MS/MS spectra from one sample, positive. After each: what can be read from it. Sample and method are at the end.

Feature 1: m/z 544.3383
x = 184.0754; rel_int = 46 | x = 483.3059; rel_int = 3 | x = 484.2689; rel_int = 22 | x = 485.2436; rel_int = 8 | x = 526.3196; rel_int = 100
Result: Tentative composition C28H51NO7P+. RT = 6.6 min

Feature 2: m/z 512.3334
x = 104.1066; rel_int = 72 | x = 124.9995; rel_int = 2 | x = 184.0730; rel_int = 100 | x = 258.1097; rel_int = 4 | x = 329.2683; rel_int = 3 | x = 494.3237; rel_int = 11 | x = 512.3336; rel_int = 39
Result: A weak lead: LPC 16:0;O, C24H50NO8P, [M+H]+. Confidence 0.99. RT = 6.6 min.
Peak formulas, by exact mass: 512.3336 = C24H51NO8P+ (precursor); 494.3237 = C24H49NO7P+; 258.1097 = C8H21NO6P+; 184.0730 = C5H15NO4P+; 104.1066 = C5H14NO+

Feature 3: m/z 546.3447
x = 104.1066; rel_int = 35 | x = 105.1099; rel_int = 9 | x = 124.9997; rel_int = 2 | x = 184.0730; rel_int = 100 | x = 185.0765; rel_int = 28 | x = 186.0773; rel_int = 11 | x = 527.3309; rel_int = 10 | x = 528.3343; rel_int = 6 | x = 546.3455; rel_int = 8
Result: Tentative composition C28H51NO7P+. The selected precursor is its M+2 isotope peak. Confidence 0.59. RT = 6.6 min

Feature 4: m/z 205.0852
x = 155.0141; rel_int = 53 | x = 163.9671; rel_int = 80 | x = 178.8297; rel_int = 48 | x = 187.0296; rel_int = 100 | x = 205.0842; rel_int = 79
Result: Tentative composition C12H13O3+. RT = 6.7 min

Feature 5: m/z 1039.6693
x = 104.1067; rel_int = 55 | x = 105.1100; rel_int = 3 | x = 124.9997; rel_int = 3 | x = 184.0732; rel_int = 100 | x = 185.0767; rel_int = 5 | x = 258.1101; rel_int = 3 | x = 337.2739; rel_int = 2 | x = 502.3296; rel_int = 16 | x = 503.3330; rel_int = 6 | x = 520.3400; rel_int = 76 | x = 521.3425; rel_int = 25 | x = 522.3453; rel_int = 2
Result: Tentative composition C52H101N2O14P2+. Class: Glycerophospholipids. Confidence 0.84. RT = 6.8 min.
Peak formulas, by exact mass: 184.0732 = C5H15NO4P+; 104.1067 = C5H14NO+

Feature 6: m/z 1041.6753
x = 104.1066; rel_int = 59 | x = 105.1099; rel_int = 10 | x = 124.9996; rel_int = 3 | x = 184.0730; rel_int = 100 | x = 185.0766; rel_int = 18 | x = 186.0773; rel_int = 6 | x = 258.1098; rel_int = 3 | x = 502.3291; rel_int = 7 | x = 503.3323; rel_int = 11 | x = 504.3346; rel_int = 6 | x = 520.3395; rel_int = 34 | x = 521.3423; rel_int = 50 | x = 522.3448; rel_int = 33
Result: Tentative composition C52H101N2O14P2+. The selected precursor is its M+2 isotope peak. Confidence 0.80. RT = 6.8 min

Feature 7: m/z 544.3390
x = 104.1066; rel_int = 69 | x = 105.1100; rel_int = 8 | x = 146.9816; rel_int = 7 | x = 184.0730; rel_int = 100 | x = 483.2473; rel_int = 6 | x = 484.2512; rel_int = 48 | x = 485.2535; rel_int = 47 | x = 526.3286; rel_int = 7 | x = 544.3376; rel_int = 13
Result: Likely the lipid LPC 20:4 (C28H50NO7P, [M+H]+). Confidence 0.75. RT = 6.9 min.
Peak formulas, by exact mass: 544.3376 = C28H51NO7P+ (precursor); 526.3286 = C28H49NO6P+; 184.0730 = C5H15NO4P+; 104.1066 = C5H14NO+

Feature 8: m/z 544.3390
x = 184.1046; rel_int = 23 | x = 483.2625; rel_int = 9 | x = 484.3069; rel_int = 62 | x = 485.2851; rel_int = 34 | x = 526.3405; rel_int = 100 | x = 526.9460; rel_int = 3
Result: The ion is C28H51NO7P+. This scan alone may not settle the call. Much of the strong signal is not assigned to this ion. RT = 6.9 min

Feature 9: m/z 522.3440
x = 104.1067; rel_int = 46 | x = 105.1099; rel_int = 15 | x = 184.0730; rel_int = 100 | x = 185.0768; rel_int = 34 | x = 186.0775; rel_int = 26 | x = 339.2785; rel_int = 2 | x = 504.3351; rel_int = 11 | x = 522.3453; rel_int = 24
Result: A weak lead: LPC 18:2, C26H50NO7P, [M+H]+. The selected precursor is its M+2 isotope peak. Confidence 0.65. RT = 6.9 min

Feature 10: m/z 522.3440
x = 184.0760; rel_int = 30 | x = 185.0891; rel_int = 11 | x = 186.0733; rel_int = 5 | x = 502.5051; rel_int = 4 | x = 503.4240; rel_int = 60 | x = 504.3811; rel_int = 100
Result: Tentative composition C26H51NO7P+. The selected precursor is its M+2 isotope peak. RT = 6.9 min

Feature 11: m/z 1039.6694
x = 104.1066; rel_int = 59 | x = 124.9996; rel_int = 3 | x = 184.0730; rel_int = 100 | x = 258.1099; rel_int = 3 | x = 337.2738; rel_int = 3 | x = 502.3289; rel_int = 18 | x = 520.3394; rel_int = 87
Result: Tentative composition C52H101N2O14P2+. Class: Glycerophospholipids. Confidence 0.84. RT = 6.9 min.
Peak formulas, by exact mass: 184.0730 = C5H15NO4P+; 104.1066 = C5H14NO+

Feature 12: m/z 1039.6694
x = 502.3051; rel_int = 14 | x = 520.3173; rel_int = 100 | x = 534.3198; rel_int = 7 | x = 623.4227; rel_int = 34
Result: Tentative composition C52H101N2O14P2+. This scan alone may not settle the call. Much of the strong signal is not assigned to this ion. RT = 6.9 min

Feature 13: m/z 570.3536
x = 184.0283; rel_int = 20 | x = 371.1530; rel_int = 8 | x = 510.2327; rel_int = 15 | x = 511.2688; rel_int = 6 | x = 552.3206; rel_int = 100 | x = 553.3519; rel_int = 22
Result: Likely the lipid LPC 22:5 (C30H52NO7P, [M+H]+). This scan alone may not settle the call. Confidence 0.85. RT = 7.2 min.
Peak formulas, by exact mass: 553.3519 = C30H52NO6P+•; 552.3206 = C30H49O7P+•; 184.0283 = C8H9O3P+•

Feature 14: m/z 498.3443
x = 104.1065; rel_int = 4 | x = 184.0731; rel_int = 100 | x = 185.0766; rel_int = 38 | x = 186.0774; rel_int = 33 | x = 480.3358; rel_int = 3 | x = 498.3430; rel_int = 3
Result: Tentative composition C24H51NO7P+. The selected precursor is its M+2 isotope peak. Confidence 0.79. RT = 7.2 min

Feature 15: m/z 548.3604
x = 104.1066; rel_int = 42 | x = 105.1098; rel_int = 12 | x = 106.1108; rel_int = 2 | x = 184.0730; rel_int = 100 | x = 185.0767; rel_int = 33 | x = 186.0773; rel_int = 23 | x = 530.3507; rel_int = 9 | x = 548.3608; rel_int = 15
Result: A weak lead: LPC 20:3, C28H52NO7P, [M+H]+. The selected precursor is its M+2 isotope peak. Confidence 0.64. RT = 7.2 min

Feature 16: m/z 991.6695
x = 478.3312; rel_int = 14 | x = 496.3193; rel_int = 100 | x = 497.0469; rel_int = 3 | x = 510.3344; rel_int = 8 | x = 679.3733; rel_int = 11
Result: Tentative composition C48H101N2O14P2+. This scan alone may not settle the call. Confidence 0.76. RT = 7.2 min.
Peak formulas, by exact mass: 478.3312 = C31H44NO3+

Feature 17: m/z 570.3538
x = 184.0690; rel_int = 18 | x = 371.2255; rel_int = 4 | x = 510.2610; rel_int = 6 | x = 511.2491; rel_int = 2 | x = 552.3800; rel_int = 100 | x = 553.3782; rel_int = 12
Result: The ion is C30H53NO7P+. This scan alone may not settle the call. Much of the strong signal is not assigned to this ion. RT = 7.3 min

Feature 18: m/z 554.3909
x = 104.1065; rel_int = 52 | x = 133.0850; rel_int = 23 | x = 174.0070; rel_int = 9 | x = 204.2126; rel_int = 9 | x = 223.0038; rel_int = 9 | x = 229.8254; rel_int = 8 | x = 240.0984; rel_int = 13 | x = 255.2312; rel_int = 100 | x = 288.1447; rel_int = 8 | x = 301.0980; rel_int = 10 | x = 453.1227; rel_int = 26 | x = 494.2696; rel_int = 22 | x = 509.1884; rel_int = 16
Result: Tentative composition C26H57N3O7P+. This scan alone may not settle the call. Confidence 0.71. RT = 7.3 min.
Peak formulas, by exact mass: 255.2312 = C16H31O2+; 240.0984 = C8H19NO5P+; 104.1065 = C5H14NO+

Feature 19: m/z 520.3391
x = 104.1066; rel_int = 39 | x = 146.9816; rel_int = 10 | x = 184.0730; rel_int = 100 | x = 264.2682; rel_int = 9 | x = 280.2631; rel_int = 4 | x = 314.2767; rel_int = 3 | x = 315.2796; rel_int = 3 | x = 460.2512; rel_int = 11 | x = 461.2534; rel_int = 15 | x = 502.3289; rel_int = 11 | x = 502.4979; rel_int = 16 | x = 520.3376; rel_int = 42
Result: A weak lead: LPC 18:2, C26H50NO7P, [M+H]+. Confidence 0.59. RT = 7.3 min.
Peak formulas, by exact mass: 520.3376 = C26H51NO7P+ (precursor); 502.3289 = C26H49NO6P+; 264.2682 = C18H34N+; 184.0730 = C5H15NO4P+; 104.1066 = C5H14NO+

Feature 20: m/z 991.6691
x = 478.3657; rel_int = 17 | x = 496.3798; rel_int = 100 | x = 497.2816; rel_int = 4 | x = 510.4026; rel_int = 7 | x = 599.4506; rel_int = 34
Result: The ion is C48H101N2O14P2+. This scan alone may not settle the call. Confidence 0.95. RT = 7.4 min.
Peak formulas, by exact mass: 599.4506 = C34H63O8+

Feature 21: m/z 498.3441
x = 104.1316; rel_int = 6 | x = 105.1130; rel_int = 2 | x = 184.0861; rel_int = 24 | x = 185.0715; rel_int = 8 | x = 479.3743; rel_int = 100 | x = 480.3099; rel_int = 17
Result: Tentative composition C24H51NO7P+. The selected precursor is its M+2 isotope peak. RT = 7.4 min

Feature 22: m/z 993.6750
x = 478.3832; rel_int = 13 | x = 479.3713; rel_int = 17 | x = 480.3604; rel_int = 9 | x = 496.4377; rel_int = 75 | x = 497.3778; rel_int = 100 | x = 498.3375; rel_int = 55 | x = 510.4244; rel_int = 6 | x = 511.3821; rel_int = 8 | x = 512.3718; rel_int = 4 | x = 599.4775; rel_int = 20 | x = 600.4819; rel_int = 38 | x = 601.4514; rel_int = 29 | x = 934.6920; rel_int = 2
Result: Tentative composition C48H101N2O14P2+. The selected precursor is its M+2 isotope peak. Confidence 0.78. RT = 7.5 min

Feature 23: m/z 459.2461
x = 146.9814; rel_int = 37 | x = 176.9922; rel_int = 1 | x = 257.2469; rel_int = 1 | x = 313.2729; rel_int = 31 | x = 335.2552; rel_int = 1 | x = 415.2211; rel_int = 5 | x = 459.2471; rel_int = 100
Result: Tentatively C=COP(=O)(O)OCC(O)COC(=O)CCCCCCCCCCCCCCC or a related isomer (C21H41O7P, [M+Na]+). Class: Glycerophospholipids. Confidence 0.51. RT = 7.5 min.
Chance of each structure for C21H41O7P [M+Na]+: C=COP(=O)(O)OCC(O)COC(=O)CCCCCCCCCCCCCCC (25%); CCCCCCCCCCCCCCCC(=O)OCC(O)COP1(=O)OCCO1 (in silico) (10%); something else (65%)
Peak formulas, by exact mass: 459.2471 = C21H41NaO7P+ (precursor); 415.2211 = C19H37NaO6P+; 313.2729 = C19H37O3+; 146.9814 = C2H5NaO4P+

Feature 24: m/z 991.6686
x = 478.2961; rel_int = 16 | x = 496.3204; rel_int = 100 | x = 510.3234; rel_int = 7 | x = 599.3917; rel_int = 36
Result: The ion is C48H101N2O14P2+. This scan alone may not settle the call. Confidence 0.97. RT = 7.6 min.
Peak formulas, by exact mass: 496.3204 = C34H42NO2+

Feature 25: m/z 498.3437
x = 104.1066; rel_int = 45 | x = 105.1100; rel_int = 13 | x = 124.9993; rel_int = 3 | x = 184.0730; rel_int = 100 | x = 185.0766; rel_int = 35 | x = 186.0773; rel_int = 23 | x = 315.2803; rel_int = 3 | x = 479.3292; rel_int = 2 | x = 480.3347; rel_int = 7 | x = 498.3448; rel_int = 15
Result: Tentative composition C24H51NO7P+. The selected precursor is its M+2 isotope peak. Confidence 0.58. RT = 7.6 min

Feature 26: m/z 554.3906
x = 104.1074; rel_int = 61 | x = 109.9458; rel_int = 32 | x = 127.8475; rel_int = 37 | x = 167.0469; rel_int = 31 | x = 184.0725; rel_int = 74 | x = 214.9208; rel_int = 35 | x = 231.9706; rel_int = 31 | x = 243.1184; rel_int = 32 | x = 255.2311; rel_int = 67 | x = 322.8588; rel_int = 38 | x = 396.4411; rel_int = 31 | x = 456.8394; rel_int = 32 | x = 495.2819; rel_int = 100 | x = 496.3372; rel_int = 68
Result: Tentative composition C26H57N3O7P+. This scan alone may not settle the call. RT = 7.6 min

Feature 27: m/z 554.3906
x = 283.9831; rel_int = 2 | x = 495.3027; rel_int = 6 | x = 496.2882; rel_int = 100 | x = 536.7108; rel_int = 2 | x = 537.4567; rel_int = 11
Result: Tentative composition C26H57N3O7P+. This scan alone may not settle the call. Much of the strong signal is not assigned to this ion. RT = 7.6 min

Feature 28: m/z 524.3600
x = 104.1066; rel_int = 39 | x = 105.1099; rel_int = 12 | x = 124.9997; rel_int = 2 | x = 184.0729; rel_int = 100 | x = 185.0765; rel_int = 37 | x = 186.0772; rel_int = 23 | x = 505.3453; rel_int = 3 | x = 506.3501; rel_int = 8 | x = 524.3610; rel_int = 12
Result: The ion is C26H53NO7P+. Class: Glycerophospholipids. The selected precursor is its M+2 isotope peak. Confidence 0.97. RT = 7.7 min

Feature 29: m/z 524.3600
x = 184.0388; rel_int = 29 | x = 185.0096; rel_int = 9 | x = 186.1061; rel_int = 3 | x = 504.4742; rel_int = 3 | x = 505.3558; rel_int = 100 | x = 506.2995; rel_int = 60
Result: The ion is C26H53NO7P+. The selected precursor is its M+2 isotope peak. RT = 7.7 min

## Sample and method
Organism: Homo sapiens
MS platform: LTQ Velos ETD
Clinical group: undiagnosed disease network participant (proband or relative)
Method: LC-MS/MS lipidomics positive mode
Material: blood plasma
Study: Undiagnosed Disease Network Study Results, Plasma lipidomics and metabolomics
